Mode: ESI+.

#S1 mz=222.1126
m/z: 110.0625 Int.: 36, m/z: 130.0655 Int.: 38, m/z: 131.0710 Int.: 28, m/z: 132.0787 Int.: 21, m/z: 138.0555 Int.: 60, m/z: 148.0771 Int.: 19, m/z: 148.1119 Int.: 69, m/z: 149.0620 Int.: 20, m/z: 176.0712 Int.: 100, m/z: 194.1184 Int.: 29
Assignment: Ion formula probably C12H16NO3+. The call may need more than this one scan. Observed at 395 s.

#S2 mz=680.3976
m/z: 147.0756 Int.: 12 (C5H11N2O3+), m/z: 169.1329 Int.: 8 (C9H17N2O+), m/z: 197.1282 Int.: 6 (C10H17N2O2+), m/z: 227.1035 Int.: 6 (C11H11N6+), m/z: 241.1550 Int.: 6, m/z: 244.1293 Int.: 100 (C11H14N7+), m/z: 245.1309 Int.: 8, m/z: 338.2081 Int.: 18 (C18H24N7+), m/z: 339.2102 Int.: 3, m/z: 440.2497 Int.: 5
Assignment: C32H54N7O9+; most likely C32H53N7O9 as [M+H]+. No structure assigned. Observed at 343 s.

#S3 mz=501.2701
m/z: 98.0595 Int.: 13 (C5H8NO+), m/z: 116.0694 Int.: 5 (C5H10NO2+), m/z: 126.0544 Int.: 20 (C6H8NO2+), m/z: 136.0755 Int.: 5 (C8H10NO+), m/z: 183.1471 Int.: 11, m/z: 227.1166 Int.: 4 (C14H15N2O+), m/z: 229.1543 Int.: 100 (C11H21N2O3+), m/z: 230.1578 Int.: 12, m/z: 245.1318 Int.: 20 (C19H17+), m/z: 273.1215 Int.: 5 (C15H17N2O3+)
Assignment: Ion formula probably C26H37N4O6+. Observed at 370 s.
Structure candidates for C26H36N4O6 [M+H]+, most likely first: CCC(C)C(NC(=O)C1CCCN1C(=O)C(Cc1ccccc1)NC(=O)C1CCCN1C=O)C(=O)O (in silico) (0.11); not listed (0.89)

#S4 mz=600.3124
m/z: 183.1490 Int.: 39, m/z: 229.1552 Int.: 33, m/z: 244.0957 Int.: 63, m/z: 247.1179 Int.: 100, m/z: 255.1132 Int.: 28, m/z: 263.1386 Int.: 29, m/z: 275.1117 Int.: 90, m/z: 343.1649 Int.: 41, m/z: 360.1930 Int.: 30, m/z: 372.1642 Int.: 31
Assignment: No annotation. Observed at 378 s.

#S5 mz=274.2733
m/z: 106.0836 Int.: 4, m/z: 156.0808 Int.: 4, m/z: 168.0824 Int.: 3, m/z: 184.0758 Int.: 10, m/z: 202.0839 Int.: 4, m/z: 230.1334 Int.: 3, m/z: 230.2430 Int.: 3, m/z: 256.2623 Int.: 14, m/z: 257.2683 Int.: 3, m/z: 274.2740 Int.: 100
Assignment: Losses from the precursor: H2O to 256.2623. Observed at 369 s.

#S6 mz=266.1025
m/z: 101.0237 Int.: 10 (C4H5O3+), m/z: 103.0534 Int.: 15 (C8H7+), m/z: 120.0799 Int.: 100 (C8H10N+), m/z: 121.0814 Int.: 7, m/z: 156.0806 Int.: 5 (C11H10N+), m/z: 174.0890 Int.: 7, m/z: 184.0760 Int.: 15, m/z: 185.0587 Int.: 5 (C12H9O2+), m/z: 202.0862 Int.: 32 (C12H12NO2+), m/z: 203.0869 Int.: 7
Assignment: [M+H]+ of C13H15NO5; best candidate, uncertain: N-succinyl-phenylalanine, O=C(O)CCC(=O)NC(Cc1ccccc1)C(=O)O. Class: Carboxylic acids and derivatives. Observed at 361 s.
Structure candidates for C13H15NO5 [M+H]+, most likely first: N-succinyl-phenylalanine, O=C(O)CCC(=O)NC(Cc1ccccc1)C(=O)O (0.67); not listed (0.33)

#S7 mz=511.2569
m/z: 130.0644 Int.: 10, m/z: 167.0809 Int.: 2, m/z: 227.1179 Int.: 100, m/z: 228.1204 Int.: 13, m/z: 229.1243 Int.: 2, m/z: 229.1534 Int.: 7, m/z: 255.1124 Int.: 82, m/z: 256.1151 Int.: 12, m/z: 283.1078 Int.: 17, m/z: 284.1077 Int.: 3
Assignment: C27H35N4O6+; most likely C27H34N4O6 as [M+H]+. No structure assigned. Observed at 388 s.

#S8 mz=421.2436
m/z: 151.1223 Int.: 48 (C9H15N2+), m/z: 152.1250 Int.: 7, m/z: 179.1167 Int.: 24 (C10H15N2O+), m/z: 180.1187 Int.: 3, m/z: 207.1130 Int.: 100, m/z: 208.1139 Int.: 7, m/z: 215.1378 Int.: 31 (C10H19N2O3+), m/z: 216.1405 Int.: 3, m/z: 307.1233 Int.: 3
Assignment: Ion formula probably C21H33N4O5+. The call may need more than this one scan. Observed at 380 s.

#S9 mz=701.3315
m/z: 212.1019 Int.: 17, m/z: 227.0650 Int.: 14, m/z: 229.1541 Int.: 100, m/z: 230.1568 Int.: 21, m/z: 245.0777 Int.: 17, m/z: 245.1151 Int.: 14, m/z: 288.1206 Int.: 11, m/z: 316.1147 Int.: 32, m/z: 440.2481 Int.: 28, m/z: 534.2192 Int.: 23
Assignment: Ranked ion formulas (unconfirmed): C37H48F3N4O4S+ 0.31. Observed at 373 s.

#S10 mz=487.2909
m/z: 132.0804 Int.: 26 (C9H10N+), m/z: 188.1427 Int.: 100 (C13H18N+), m/z: 189.1465 Int.: 13, m/z: 215.1380 Int.: 99 (C10H19N2O3+), m/z: 216.1421 Int.: 11, m/z: 229.1319 Int.: 54 (C14H17N2O+), m/z: 245.1632 Int.: 68 (C15H21N2O+), m/z: 257.1272 Int.: 12 (C15H17N2O2+), m/z: 273.1596 Int.: 50 (C16H21N2O2+), m/z: 374.2058 Int.: 34 (C20H28N3O4+)
Assignment: C26H39N4O5+; most likely C26H38N4O5 as [M+H]+. No structure assigned. Observed at 369 s.

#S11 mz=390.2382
m/z: 120.0797 Int.: 16 (C8H10N+), m/z: 130.0645 Int.: 6 (C9H8N+), m/z: 132.0802 Int.: 41 (C9H10N+), m/z: 188.1424 Int.: 100 (C13H18N+), m/z: 189.1449 Int.: 12, m/z: 196.0973 Int.: 5, m/z: 231.1487 Int.: 19 (C14H19N2O+), m/z: 245.1631 Int.: 14 (C15H21N2O+), m/z: 273.1612 Int.: 7, m/z: 277.1549 Int.: 44 (C18H19N3+•)
Assignment: Ion formula probably C21H32N3O4+. Observed at 393 s.

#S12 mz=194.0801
m/z: 103.0530 Int.: 49 (C8H7+), m/z: 104.0583 Int.: 4, m/z: 105.0692 Int.: 9 (C8H9+), m/z: 107.0493 Int.: 4, m/z: 118.0615 Int.: 3, m/z: 119.0704 Int.: 4, m/z: 120.0797 Int.: 100 (C8H10N+), m/z: 121.0817 Int.: 11, m/z: 122.0849 Int.: 3, m/z: 135.0889 Int.: 5
Assignment: [M+H]+ of C10H11NO3; best candidate, uncertain: N-Formyl-phenylalanine, O=CNC(Cc1ccccc1)C(=O)O. Class: Carboxylic acids and derivatives. Observed at 358 s.
Structure candidates for C10H11NO3 [M+H]+, most likely first: N-Formyl-phenylalanine, O=CNC(Cc1ccccc1)C(=O)O (0.67); (2-formamido-1-phenylethyl) formate, O=CNCC(OC=O)c1ccccc1 (0.03); not listed (0.30)

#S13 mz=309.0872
m/z: 152.0701 Int.: 7, m/z: 205.0752 Int.: 7 (C14H9N2+), m/z: 206.0830 Int.: 19 (C14H10N2+•), m/z: 207.0884 Int.: 9, m/z: 235.0864 Int.: 9 (C15H11N2O+), m/z: 263.0814 Int.: 100 (C16H11N2O2+), m/z: 264.0850 Int.: 18, m/z: 265.1526 Int.: 7, m/z: 281.0929 Int.: 11, m/z: 309.0850 Int.: 5 (C17H13N2O4+ precursor)
Assignment: [M+H]+ of C17H12N2O4, probably Flazin, O=C(O)c1cc2c([nH]c3ccccc32)c(-c2ccc(CO)o2)n1. Class: Harmala alkaloids. Observed at 379 s.
Structure candidates for C17H12N2O4 [M+H]+, most likely first: Flazin, O=C(O)c1cc2c([nH]c3ccccc32)c(-c2ccc(CO)o2)n1 (0.80); not listed (0.20)

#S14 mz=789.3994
m/z: 307.1259 Int.: 10, m/z: 406.1933 Int.: 100 (C18H29N3NaO6+), m/z: 407.1962 Int.: 20, m/z: 408.1996 Int.: 3
Assignment: Ion formula probably C36H58N6NaO12+. Observed at 385 s.

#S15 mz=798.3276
m/z: 203.1015 Int.: 6, m/z: 230.1136 Int.: 15, m/z: 354.1657 Int.: 5, m/z: 439.2556 Int.: 4, m/z: 459.1842 Int.: 20, m/z: 460.1884 Int.: 4, m/z: 467.2495 Int.: 5, m/z: 711.2980 Int.: 7 (C34H43N6O11+), m/z: 780.3232 Int.: 4, m/z: 798.3281 Int.: 100 (C35H49N7NaO13+ precursor)
Assignment: Ion formula probably C35H49N7NaO13+. Observed at 343 s.

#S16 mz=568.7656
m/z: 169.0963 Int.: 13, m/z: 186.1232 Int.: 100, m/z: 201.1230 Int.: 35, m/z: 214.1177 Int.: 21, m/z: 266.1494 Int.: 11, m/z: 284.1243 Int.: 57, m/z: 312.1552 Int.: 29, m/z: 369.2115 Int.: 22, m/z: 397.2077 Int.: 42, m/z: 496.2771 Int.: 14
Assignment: Small ions: 169.0963 C8H13N2O2+. Observed at 385 s.

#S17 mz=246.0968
m/z: 98.0581 Int.: 19, m/z: 100.0361 Int.: 13, m/z: 101.0229 Int.: 22 (C4H5O3+), m/z: 126.0996 Int.: 6, m/z: 154.0855 Int.: 100 (C8H12NO2+), m/z: 155.0912 Int.: 17, m/z: 182.0787 Int.: 18, m/z: 183.0799 Int.: 7, m/z: 200.0906 Int.: 10 (C9H14NO4+), m/z: 201.1012 Int.: 6
Assignment: Ion formula probably C10H16NO6+. This scan alone may not settle the call. Observed at 357 s.

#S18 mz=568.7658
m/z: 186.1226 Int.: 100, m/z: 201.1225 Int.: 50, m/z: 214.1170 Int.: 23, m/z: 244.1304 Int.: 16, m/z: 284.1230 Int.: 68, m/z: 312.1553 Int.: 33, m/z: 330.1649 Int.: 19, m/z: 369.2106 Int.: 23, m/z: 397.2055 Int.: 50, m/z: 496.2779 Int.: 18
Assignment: No annotation. Observed at 381 s.

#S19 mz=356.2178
m/z: 129.0672 Int.: 25, m/z: 132.1008 Int.: 17 (C6H14NO2+), m/z: 154.1576 Int.: 45 (C10H20N+), m/z: 197.1267 Int.: 100 (C10H17N2O2+), m/z: 197.1601 Int.: 13, m/z: 198.1297 Int.: 11, m/z: 199.0828 Int.: 14 (C9H13NO4+•), m/z: 211.1810 Int.: 8, m/z: 229.1521 Int.: 23, m/z: 243.1685 Int.: 25 (C12H23N2O3+)
Assignment: Ion formula probably C17H30N3O5+. Observed at 334 s.

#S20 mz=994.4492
m/z: 229.1563 Int.: 19 (C14H19N3+•), m/z: 233.1275 Int.: 21 (C13H17N2O2+), m/z: 261.1225 Int.: 62 (C14H17N2O3+), m/z: 344.1832 Int.: 18 (C20H26NO4+), m/z: 376.1866 Int.: 100, m/z: 489.2689 Int.: 20, m/z: 506.1883 Int.: 35, m/z: 591.2776 Int.: 24, m/z: 619.2734 Int.: 52, m/z: 994.4487 Int.: 24 (C47H64N9O15+ precursor)
Assignment: Ion formula probably C47H64N9O15+. Observed at 367 s.

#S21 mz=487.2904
m/z: 132.0799 Int.: 46 (C9H10N+), m/z: 188.1428 Int.: 89 (C13H18N+), m/z: 189.1460 Int.: 17, m/z: 215.1370 Int.: 100, m/z: 229.1324 Int.: 61 (C14H17N2O+), m/z: 245.1634 Int.: 77 (C15H21N2O+), m/z: 257.1268 Int.: 12 (C15H17N2O2+), m/z: 273.1593 Int.: 58 (C16H21N2O2+), m/z: 374.2055 Int.: 38 (C20H28N3O4+), m/z: 392.2160 Int.: 12 (C20H30N3O5+)
Assignment: C26H39N4O5+; most likely C26H38N4O5 as [M+H]+. No structure assigned. Observed at 359 s.

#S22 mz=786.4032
m/z: 199.1097 Int.: 23 (C12H13N3+•), m/z: 217.1302 Int.: 22, m/z: 227.1046 Int.: 41, m/z: 229.1544 Int.: 40 (C11H21N2O3+), m/z: 230.1140 Int.: 16 (C10H12N7+), m/z: 244.1308 Int.: 22 (C13H16N4O+•), m/z: 245.1264 Int.: 13, m/z: 296.1590 Int.: 20 (C14H22N3O4+), m/z: 344.1810 Int.: 100, m/z: 345.1862 Int.: 15
Assignment: C38H56N7O11+; most likely C38H55N7O11 as [M+H]+. No structure assigned. Observed at 361 s.

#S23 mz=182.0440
m/z: 108.0441 Int.: 59 (C6H6NO+), m/z: 123.0930 Int.: 6, m/z: 126.0527 Int.: 10, m/z: 136.0386 Int.: 72 (C7H6NO2+), m/z: 136.1091 Int.: 6, m/z: 137.0424 Int.: 13, m/z: 147.0423 Int.: 7, m/z: 152.0912 Int.: 9, m/z: 154.0496 Int.: 100 (C7H8NO3+), m/z: 155.0548 Int.: 13
Assignment: Ion formula probably C8H8NO4+. The call may need more than this one scan. Observed at 384 s.

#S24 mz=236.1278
m/z: 103.0521 Int.: 15, m/z: 107.0499 Int.: 3, m/z: 110.0715 Int.: 4, m/z: 120.0803 Int.: 100 (C8H10N+), m/z: 121.0834 Int.: 11, m/z: 133.0485 Int.: 3, m/z: 146.0966 Int.: 7 (C10H12N+), m/z: 189.1023 Int.: 3, m/z: 190.0835 Int.: 9, m/z: 191.0894 Int.: 3
Assignment: Tentatively Phe-C4:0, CCCC(=O)NC(Cc1ccccc1)C(=O)O or a related isomer (C13H17NO3, [M+H]+). This scan alone may not settle the call. Observed at 401 s.
Structure candidates for C13H17NO3 [M+H]+, most likely first: Phe-C4:0, CCCC(=O)NC(Cc1ccccc1)C(=O)O (0.40); not listed (0.60)

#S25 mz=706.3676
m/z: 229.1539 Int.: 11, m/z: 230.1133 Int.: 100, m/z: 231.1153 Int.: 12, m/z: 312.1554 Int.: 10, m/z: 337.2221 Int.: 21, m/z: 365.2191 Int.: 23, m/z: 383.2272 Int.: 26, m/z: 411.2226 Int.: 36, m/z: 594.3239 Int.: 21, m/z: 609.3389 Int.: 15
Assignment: Ranked ion formulas (unconfirmed): C37H53N3NaO9+ 0.21. Observed at 355 s.

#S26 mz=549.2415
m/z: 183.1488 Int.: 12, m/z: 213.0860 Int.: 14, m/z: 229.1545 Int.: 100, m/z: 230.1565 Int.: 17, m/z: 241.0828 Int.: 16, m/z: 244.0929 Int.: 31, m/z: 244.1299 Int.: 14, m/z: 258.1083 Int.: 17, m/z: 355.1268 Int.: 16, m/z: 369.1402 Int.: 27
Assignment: No annotation. Observed at 384 s.

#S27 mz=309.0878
m/z: 180.0798 Int.: 3, m/z: 205.0754 Int.: 4 (C14H9N2+), m/z: 206.0832 Int.: 12 (C14H10N2+•), m/z: 207.0908 Int.: 7 (C14H11N2+), m/z: 234.0760 Int.: 3, m/z: 235.0850 Int.: 7 (C15H11N2O+), m/z: 263.0808 Int.: 100 (C16H11N2O2+), m/z: 264.0836 Int.: 20, m/z: 281.0907 Int.: 11 (C16H13N2O3+), m/z: 309.0850 Int.: 7 (C17H13N2O4+ precursor)
Assignment: [M+H]+ of C17H12N2O4, probably Flazin, O=C(O)c1cc2c([nH]c3ccccc32)c(-c2ccc(CO)o2)n1. Class: Harmala alkaloids. Observed at 376 s.
Structure candidates for C17H12N2O4 [M+H]+, most likely first: Flazin, O=C(O)c1cc2c([nH]c3ccccc32)c(-c2ccc(CO)o2)n1 (0.81); not listed (0.19)

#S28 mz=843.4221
m/z: 215.1383 Int.: 1 (C10H19N2O3+), m/z: 245.1120 Int.: 1, m/z: 437.2020 Int.: 1, m/z: 438.2073 Int.: 1, m/z: 504.2791 Int.: 1, m/z: 603.3470 Int.: 6, m/z: 604.3497 Int.: 2, m/z: 744.3541 Int.: 6 (C35H50N7O11+), m/z: 745.3572 Int.: 2, m/z: 843.4221 Int.: 100 (C38H60N8NaO12+ precursor)
Assignment: C38H60N8NaO12+; most likely C38H60N8O12 as [M+Na]+. No structure assigned. This ion alone may not settle the call. Observed at 329 s.

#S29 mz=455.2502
m/z: 153.1013 Int.: 34 (C8H13N2O+), m/z: 156.1005 Int.: 9 (C8H14NO2+), m/z: 169.1331 Int.: 29 (C9H17N2O+), m/z: 181.0970 Int.: 21 (C9H13N2O2+), m/z: 197.0930 Int.: 9, m/z: 197.1244 Int.: 13 (C5H17N4O4+), m/z: 213.1237 Int.: 22, m/z: 215.1382 Int.: 100 (C10H19N2O3+), m/z: 216.1415 Int.: 12, m/z: 298.1746 Int.: 21 (C14H24N3O4+)
Assignment: Ion formula probably C21H35N4O7+. Observed at 359 s.

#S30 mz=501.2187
m/z: 102.0549 Int.: 30 (C4H8NO2+), m/z: 130.0495 Int.: 25 (C5H8NO3+), m/z: 148.0598 Int.: 35 (C5H10NO4+), m/z: 195.0750 Int.: 8 (C9H11N2O3+), m/z: 197.1276 Int.: 100 (C10H17N2O2+), m/z: 198.1304 Int.: 12, m/z: 213.0860 Int.: 9 (C9H13N2O4+), m/z: 225.1221 Int.: 18 (C11H17N2O3+), m/z: 241.0811 Int.: 49 (C10H13N2O5+), m/z: 259.0916 Int.: 56 (C10H15N2O6+)
Assignment: C21H33N4O10+; most likely C21H32N4O10 as [M+H]+. No structure assigned. Class: Polypeptides. Observed at 321 s.
Structure candidates for C21H32N4O10 [M+H]+, most likely first: CC(C)CC(NC(=O)C1CCC(=O)N1)C(=O)NC(CCC(=O)O)C(=O)NC(CCC(=O)O)C(=O)O (in silico) (0.08); CCC(C)C(NC(=O)C1CCC(=O)N1)C(=O)NC(CCC(=O)O)C(=O)NC(CCC(=O)O)C(=O)O (in silico) (0.07); not listed (0.85)

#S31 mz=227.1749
m/z: 98.0953 Int.: 11 (C6H12N+), m/z: 114.0904 Int.: 34 (C6H12NO+), m/z: 154.1583 Int.: 100 (C10H20N+), m/z: 155.1629 Int.: 15, m/z: 167.0583 Int.: 20, m/z: 182.1517 Int.: 27, m/z: 183.0887 Int.: 13, m/z: 185.0706 Int.: 21, m/z: 199.1793 Int.: 18 (C11H23N2O+), m/z: 227.1768 Int.: 15 (C12H23N2O2+ precursor)
Assignment: Ion formula probably C12H23N2O2+. This scan alone may not settle the call. Observed at 347 s.
Structure candidates for C12H22N2O2 [M+H]+, most likely first: Cyclo(L-leucyl-leucyl), CC(C)CC1NC(=O)C(CC(C)C)NC1=O (0.13); cyclo(L-isoleucyl-isoleucyl), CCC(C)C1NC(=O)C(C(C)CC)NC1=O (0.04); 1,8-diazacyclotetradeca-7,14-diene-7,14-diol, OC1=NCCCCCC(O)=NCCCCC1 (0.04); not listed (0.79)

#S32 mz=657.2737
m/z: 157.0961 Int.: 14 (C7H13N2O2+), m/z: 185.0907 Int.: 26 (C8H13N2O3+), m/z: 235.0918 Int.: 27, m/z: 245.1137 Int.: 66 (C11H13N6O+), m/z: 314.1339 Int.: 11 (C13H20N3O6+), m/z: 332.1442 Int.: 100 (C13H22N3O7+), m/z: 333.1456 Int.: 14, m/z: 342.1804 Int.: 16 (C19H24N3O3+), m/z: 455.2656 Int.: 12, m/z: 583.3214 Int.: 21
Assignment: C27H41N6O13+; most likely C27H40N6O13 as [M+H]+. No structure assigned. Observed at 320 s.

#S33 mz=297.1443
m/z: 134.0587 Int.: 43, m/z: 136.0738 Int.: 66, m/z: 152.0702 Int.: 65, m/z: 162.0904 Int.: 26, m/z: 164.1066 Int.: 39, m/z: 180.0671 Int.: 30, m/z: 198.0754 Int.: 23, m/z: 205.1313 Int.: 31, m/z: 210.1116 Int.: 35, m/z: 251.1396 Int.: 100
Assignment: C14H21N2O5+; most likely C14H20N2O5 as [M+H]+. No structure assigned. Observed at 391 s.

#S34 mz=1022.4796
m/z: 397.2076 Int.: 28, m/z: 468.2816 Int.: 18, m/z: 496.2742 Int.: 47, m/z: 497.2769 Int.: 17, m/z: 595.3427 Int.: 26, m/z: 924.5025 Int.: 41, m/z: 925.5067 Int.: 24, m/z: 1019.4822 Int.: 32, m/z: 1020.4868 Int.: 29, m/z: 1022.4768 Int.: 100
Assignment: Losses from the precursor: H3PO4 to 924.5025. Observed at 401 s.

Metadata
MS platform: maXis
Study design: Cutibacterium acnes and Staphylococcus aureus skin bacteria were grown alone and together in BHI medium under anaerobic conditions for several days. Culture supernatants were profiled by LC-MS/MS to find metabolites changed by coculture, alongside medium and analysis blanks.
Medium: BHI broth, anaerobic
Extract: methanol-water (4:1)
Run type: medium control
Time: day 10
Data set: C.acnes and S.aureus BHI coculture
Accession: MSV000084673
